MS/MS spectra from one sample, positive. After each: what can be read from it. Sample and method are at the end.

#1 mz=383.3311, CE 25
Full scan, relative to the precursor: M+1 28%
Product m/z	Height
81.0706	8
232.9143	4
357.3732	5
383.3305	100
Ion formula probably C27H43O+. Eluted at 13.4 min.

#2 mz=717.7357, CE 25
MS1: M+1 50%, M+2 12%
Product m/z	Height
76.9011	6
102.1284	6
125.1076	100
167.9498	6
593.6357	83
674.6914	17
Low-mass fragments fit 125.1076 C7H13N2+, 102.1284 C6H16N+. Ranked ion formulas (unconfirmed): C46H93N4O+ 0.09. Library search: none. Eluted at 13.4 min.

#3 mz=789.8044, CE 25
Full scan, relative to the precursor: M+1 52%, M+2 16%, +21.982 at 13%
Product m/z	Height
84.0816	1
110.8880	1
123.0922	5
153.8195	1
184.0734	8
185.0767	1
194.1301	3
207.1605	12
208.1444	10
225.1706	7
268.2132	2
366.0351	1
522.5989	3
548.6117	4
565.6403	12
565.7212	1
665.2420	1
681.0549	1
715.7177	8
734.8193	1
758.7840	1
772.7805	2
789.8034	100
Precursor loses NH3 to 772.7805. Low-mass fragments fit 123.0922 C7H11N2+, 84.0816 C5H10N+. No formula scored well. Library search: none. Eluted at 13.4 min.

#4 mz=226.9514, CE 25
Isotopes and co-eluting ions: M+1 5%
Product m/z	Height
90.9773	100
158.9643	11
Likely salt cluster ion: C3HO4F3Na3+. Eluted at 13.4 min.

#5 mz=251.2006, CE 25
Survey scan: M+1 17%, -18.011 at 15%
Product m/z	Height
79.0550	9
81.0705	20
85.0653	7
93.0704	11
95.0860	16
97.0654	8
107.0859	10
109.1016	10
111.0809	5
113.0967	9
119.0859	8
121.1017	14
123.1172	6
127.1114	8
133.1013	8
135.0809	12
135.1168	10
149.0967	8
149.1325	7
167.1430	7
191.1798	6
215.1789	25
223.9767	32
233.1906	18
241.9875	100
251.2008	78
The ion is C16H27O2+. Eluted at 13.4 min.

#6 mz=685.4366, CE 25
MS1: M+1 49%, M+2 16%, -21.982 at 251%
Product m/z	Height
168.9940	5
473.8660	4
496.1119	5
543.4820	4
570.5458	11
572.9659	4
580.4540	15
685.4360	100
The ion is C42H63NaO4P+. Another ion of the same compound would help confirm this. Eluted at 13.4 min.

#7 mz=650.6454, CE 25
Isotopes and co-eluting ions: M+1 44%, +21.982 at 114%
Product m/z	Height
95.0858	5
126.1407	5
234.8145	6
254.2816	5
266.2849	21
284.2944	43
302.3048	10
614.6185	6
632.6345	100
The ion is C42H84NO3+. Eluted at 13.4 min.

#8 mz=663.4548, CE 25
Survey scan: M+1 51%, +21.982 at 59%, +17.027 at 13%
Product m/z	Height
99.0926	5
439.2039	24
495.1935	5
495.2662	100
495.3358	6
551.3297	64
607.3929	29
Likely Tris(2,4-di-tert-butylphenyl)phosphate, CC(C)(C)c1ccc(OP(=O)(Oc2ccc(C(C)(C)C)cc2C(C)(C)C)Oc2ccc(C(C)(C)C)cc2C(C)(C)C)c(C(C)(C)C)c1 (C42H63O4P, [M+H]+). Eluted at 13.4 min.
Peak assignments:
  607.3929 C38H56O4P+ loss of C4H8
  551.3297 C34H48O4P+
  439.2039 C26H32O4P+
Possible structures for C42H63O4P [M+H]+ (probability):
  Tris(2,4-di-tert-butylphenyl)phosphate, CC(C)(C)c1ccc(OP(=O)(Oc2ccc(C(C)(C)C)cc2C(C)(C)C)Oc2ccc(C(C)(C)C)cc2C(C)(C)C)c(C(C)(C)C)c1 0.80
  tris(3,5-ditert-butylphenyl) phosphate, CC(C)(C)c1cc(OP(=O)(Oc2cc(C(C)(C)C)cc(C(C)(C)C)c2)Oc2cc(C(C)(C)C)cc(C(C)(C)C)c2)cc(C(C)(C)C)c1 0.04
  something else 0.16

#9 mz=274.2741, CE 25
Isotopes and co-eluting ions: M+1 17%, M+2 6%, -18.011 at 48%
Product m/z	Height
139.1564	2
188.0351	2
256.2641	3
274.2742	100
The ion is C16H36NO2+. Eluted at 13.4 min.

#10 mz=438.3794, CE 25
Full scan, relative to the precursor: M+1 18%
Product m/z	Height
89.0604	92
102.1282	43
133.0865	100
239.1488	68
Ion formula probably C23H52NO6+. Eluted at 13.4 min.

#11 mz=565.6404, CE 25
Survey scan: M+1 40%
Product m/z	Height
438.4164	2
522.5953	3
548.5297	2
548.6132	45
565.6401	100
The ion is C38H81N2+. This scan alone may not settle the call. Eluted at 13.5 min.

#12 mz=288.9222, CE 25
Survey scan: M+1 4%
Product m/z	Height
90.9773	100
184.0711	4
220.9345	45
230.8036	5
Likely inorganic or metal-containing ion. Eluted at 13.5 min.

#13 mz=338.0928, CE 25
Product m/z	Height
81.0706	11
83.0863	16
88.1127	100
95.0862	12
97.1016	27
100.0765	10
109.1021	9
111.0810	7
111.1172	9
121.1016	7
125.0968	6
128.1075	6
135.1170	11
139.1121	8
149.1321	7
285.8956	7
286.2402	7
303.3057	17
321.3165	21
Low-mass fragments fit 135.1170 C10H15+, 128.1075 C7H14NO+, 125.0968 C8H13O+, 121.1016 C9H13+, 111.1172 C8H15+, 111.0810 C7H11O+, 109.1021 C8H13+, 100.0765 C5H10NO+, 97.1016 C7H13+, 95.0862 C7H11+, 88.1127 C5H14N+, 83.0863 C6H11+, 81.0706 C6H9+. No formula scored well. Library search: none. The spectrum may be mixed. Eluted at 13.5 min.

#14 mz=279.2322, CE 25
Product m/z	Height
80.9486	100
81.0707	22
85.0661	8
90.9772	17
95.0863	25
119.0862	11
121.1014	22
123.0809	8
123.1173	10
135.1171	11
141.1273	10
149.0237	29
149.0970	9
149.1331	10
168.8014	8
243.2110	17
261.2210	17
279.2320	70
The ion is C18H31O2+. The spectrum may be mixed. Eluted at 13.5 min.

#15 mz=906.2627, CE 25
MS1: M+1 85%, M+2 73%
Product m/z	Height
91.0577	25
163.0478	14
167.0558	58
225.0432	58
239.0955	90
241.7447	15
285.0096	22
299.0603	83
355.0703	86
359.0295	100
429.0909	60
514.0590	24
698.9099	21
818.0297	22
Likely siloxane background ion. Eluted at 13.5 min.

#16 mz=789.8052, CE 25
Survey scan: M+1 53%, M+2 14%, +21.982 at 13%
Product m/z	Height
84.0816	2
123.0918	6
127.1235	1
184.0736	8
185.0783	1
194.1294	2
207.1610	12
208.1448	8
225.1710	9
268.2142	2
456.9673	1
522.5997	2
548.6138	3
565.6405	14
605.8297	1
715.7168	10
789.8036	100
Low-mass fragments fit 127.1235 C7H15N2+, 123.0918 C7H11N2+, 84.0816 C5H10N+. No formula scored well. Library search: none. Eluted at 13.5 min.

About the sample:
Species: Homo sapiens
Acquired on: Thermo Q Exactive Orbitrap
This injection: a blank or control run
Strain: RCC4
Method: positive ion mode
Genotype: control shRNA (shNC)
Medium: DMEM with 10% fetal bovine serum
Material: renal cancer cells
Extract: methanol-chloroform lipid extraction
Study: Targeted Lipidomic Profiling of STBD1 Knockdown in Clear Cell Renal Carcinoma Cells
